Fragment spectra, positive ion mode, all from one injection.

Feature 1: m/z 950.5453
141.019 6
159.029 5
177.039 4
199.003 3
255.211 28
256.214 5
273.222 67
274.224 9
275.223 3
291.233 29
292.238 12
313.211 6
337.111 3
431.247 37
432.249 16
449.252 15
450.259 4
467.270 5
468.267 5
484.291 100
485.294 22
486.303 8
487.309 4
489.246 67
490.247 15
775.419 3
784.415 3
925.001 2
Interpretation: Tentatively Androsterone glucuronide, CC12CCC3C(CCC4CC(OC5OC(C(=O)O)C(O)C(O)C5O)CCC43C)C1CCC2=O or a related isomer (C25H38O8, [2M+NH4]+). Likely class: Steroids and steroid derivatives. Another ion of the same compound would help confirm this. RT 3.5 min.
Peaks: m/z 159.029 C6H7O5+ | m/z 177.039 C6H9O6+ | m/z 255.211 C19H27+ | m/z 273.222 C19H29O+ | m/z 431.247 C18H39O11+ | m/z 449.252 C25H37O7+ | m/z 467.270 C36H35+ | m/z 468.267 C35H34N+ | m/z 484.291 C25H42NO8+ | m/z 486.303 C25H44NO8+ | m/z 487.309 C22H47O11+ | m/z 489.246 C27H37O8+

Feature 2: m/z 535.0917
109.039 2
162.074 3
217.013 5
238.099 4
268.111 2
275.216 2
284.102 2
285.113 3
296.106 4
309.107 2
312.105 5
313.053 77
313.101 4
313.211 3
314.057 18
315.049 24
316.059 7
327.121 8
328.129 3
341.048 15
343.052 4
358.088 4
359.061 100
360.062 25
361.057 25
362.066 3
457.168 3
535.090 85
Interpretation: Best ion formula, uncertain: C24H21ClFN2O9+. RT 3.0 min.

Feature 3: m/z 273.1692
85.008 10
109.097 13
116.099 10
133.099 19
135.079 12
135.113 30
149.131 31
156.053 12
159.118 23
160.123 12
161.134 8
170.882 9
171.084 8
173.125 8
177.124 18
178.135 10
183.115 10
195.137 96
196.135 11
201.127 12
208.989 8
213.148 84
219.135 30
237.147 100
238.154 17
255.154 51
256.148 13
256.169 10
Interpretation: Formula candidates: C14H25O5+, score 0.26. Mass differences fit 2 H2O to 237.147, C2H4O2 to 213.148. RT 3.3 min.

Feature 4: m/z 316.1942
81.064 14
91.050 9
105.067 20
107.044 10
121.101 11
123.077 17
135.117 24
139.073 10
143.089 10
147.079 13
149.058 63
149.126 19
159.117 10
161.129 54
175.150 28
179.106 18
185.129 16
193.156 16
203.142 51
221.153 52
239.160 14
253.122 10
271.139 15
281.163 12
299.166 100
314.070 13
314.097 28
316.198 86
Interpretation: Mass differences fit NH3 to 299.166. By mass alone: 121.101 C9H13+. RT 3.0 min.

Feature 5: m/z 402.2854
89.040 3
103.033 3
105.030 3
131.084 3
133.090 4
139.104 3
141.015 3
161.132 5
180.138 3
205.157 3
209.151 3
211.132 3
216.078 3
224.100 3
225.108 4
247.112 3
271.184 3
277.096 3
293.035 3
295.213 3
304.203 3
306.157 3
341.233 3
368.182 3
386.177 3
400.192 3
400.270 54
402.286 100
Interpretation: Formula candidates: C21H40NO6+, score 0.40. By mass alone: 161.132 C12H17+. RT 3.0 min.

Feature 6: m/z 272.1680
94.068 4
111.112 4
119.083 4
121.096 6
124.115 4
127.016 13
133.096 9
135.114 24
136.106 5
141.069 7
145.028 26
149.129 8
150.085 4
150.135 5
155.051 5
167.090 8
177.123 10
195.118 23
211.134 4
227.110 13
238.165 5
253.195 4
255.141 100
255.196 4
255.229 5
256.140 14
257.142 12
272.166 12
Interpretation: Best ion formula, uncertain: C14H26NO2S+. RT 3.2 min.
Peaks: m/z 141.069 C11H9+ | m/z 155.051 C8H11OS+ | m/z 227.110 C12H19O2S+ | m/z 255.141 C14H23O2S+ | m/z 272.166 C14H26NO2S+ (precursor)

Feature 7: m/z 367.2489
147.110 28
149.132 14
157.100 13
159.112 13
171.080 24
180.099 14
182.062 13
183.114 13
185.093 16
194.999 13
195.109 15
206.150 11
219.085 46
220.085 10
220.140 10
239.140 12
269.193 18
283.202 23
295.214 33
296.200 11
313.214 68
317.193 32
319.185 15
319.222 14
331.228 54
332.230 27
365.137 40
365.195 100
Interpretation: Best ion formula, uncertain: C21H35O5+. A better scan would help confirm this. Much of the strong signal is not assigned to this ion. RT 2.9 min.

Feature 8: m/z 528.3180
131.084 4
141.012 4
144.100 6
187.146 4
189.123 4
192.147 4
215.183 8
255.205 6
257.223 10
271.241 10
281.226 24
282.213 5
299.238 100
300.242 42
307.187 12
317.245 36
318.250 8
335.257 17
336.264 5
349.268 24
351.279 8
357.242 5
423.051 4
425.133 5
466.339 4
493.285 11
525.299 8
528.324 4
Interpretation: Best ion formula, uncertain: C27H46NO9+. Another ion of the same compound would help confirm this. RT 3.5 min.

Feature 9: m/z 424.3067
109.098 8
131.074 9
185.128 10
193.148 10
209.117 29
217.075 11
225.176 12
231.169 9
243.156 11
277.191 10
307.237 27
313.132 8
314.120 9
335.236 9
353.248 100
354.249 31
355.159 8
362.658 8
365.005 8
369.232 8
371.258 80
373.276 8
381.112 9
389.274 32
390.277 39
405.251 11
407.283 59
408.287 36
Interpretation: [M+NH4]+ of C24H38O5; best candidate, uncertain: 3-alpha-7-beta-12-keto, CC(CCC(=O)O)C1CCC2C3C(O)CC4CC(O)CCC4(C)C3CC(=O)C12C. Likely class: Steroids and steroid derivatives. RT 3.5 min.
Possible structures for C24H38O5 [M+NH4]+ (probability): 3-alpha-7-beta-12-keto, CC(CCC(=O)O)C1CCC2C3C(O)CC4CC(O)CCC4(C)C3CC(=O)C12C (0.56) | 7-Ketodeoxycholic acid, CC(CCC(=O)O)C1CCC2C3C(=O)CC4CC(O)CCC4(C)C3CC(O)C12C (0.09) | 3beta,7alpha,12alpha-Trihydroxychol-5-en-24-oic Acid, CC(CCC(=O)O)C1CCC2C3C(O)C=C4CC(O)CCC4(C)C3CC(O)C12C (0.04) | something else (0.31)
Peaks: m/z 209.117 C12H17O3+ | m/z 335.236 C24H31O+ | m/z 353.248 C24H33O2+ | m/z 371.258 C24H35O3+ | m/z 390.277 C24H38O4+• | m/z 408.287 C24H40O5+•

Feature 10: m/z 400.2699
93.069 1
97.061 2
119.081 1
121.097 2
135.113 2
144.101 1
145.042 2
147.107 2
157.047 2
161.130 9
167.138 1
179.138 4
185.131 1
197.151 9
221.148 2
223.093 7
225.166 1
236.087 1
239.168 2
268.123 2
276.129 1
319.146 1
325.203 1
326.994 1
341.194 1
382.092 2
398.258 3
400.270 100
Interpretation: Mass differences fit C3H9N to 341.194. By mass alone: 119.081 C4H11N2O2+, 93.069 C7H9+. RT 3.0 min.

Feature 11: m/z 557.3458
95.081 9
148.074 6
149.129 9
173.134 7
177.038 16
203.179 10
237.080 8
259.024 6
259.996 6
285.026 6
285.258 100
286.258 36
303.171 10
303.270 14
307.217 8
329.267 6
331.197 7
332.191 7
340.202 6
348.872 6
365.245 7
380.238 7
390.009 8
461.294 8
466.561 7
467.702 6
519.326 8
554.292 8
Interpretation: Best ion formula, uncertain: C28H49N2O9+. A better scan would help confirm this. RT 3.6 min.
Peaks: m/z 177.038 C6H9O6+ | m/z 203.179 C15H23+ | m/z 285.258 C21H33+ | m/z 329.267 C19H37O4+ | m/z 365.245 C25H33O2+ | m/z 519.326 C25H47N2O9+

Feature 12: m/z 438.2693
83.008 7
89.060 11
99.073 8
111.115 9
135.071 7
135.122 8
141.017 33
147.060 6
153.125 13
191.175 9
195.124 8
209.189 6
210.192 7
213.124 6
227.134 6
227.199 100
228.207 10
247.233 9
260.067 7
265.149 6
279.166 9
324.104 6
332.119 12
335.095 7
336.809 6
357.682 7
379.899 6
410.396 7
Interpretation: Best ion formula, uncertain: C20H40NO9+. RT 3.6 min.
Peaks: m/z 89.060 C4H9O2+ | m/z 141.017 C6H5O4+ | m/z 209.189 C14H25O+ | m/z 227.199 C14H27O2+

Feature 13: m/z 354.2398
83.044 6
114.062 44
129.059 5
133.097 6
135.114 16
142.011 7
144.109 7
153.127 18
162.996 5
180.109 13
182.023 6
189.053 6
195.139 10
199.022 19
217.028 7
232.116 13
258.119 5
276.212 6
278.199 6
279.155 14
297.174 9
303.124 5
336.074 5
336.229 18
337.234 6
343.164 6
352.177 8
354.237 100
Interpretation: Mass differences fit H2O to 336.229. RT 3.3 min.

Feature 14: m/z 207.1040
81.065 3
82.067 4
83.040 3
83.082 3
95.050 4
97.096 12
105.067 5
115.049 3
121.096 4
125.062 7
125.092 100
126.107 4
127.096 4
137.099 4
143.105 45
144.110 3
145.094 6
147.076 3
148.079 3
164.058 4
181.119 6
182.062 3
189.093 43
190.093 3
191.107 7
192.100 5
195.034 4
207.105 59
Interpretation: Best ion formula, uncertain: C9H19O3S+. A better scan would help confirm this. Much of the strong signal is not assigned to this ion. RT 2.9 min.

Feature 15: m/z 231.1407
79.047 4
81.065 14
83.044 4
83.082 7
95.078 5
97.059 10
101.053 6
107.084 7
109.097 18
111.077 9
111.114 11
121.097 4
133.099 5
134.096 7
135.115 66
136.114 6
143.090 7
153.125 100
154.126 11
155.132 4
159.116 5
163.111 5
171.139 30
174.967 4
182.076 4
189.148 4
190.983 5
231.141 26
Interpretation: Best ion formula, uncertain: C12H23O2S+. A better scan would help confirm this. Much of the strong signal is not assigned to this ion. RT 3.2 min.

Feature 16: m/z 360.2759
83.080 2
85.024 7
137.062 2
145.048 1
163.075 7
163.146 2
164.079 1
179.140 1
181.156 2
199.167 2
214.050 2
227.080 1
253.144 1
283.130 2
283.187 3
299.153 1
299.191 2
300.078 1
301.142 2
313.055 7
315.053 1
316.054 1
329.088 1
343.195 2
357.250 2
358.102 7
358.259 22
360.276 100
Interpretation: Best ion formula, uncertain: C19H38NO5+. The call may need more than this one scan. RT 3.3 min.

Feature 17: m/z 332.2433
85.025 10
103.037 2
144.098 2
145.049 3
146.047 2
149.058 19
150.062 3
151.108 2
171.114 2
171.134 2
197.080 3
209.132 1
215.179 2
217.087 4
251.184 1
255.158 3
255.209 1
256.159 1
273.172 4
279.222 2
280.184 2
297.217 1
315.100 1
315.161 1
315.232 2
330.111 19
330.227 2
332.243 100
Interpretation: Best ion formula, uncertain: C17H34NO5+. Another ion of the same compound would help confirm this. RT 3.1 min.

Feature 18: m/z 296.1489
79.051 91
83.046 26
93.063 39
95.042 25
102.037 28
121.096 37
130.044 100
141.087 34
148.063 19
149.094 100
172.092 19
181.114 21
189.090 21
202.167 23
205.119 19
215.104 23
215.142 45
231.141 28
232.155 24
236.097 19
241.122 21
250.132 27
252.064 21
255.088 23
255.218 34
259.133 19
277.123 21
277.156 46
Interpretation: By mass alone: 121.096 C4H13N2O2+. RT 3.3 min.

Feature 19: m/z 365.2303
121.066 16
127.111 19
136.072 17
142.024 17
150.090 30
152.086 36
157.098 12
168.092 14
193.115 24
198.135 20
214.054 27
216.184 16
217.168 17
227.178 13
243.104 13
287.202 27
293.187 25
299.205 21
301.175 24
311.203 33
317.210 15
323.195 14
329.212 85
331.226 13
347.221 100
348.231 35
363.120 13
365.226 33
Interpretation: Ion formula C21H33O5+; adduct and structure open. A better scan would help confirm this. RT 3.0 min.

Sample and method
Organism or sample type: Homo sapiens
Mass spectrometer: maXis
Clinical group: healthy
Material: urine
Data set: DrugMetabolism
Keywords: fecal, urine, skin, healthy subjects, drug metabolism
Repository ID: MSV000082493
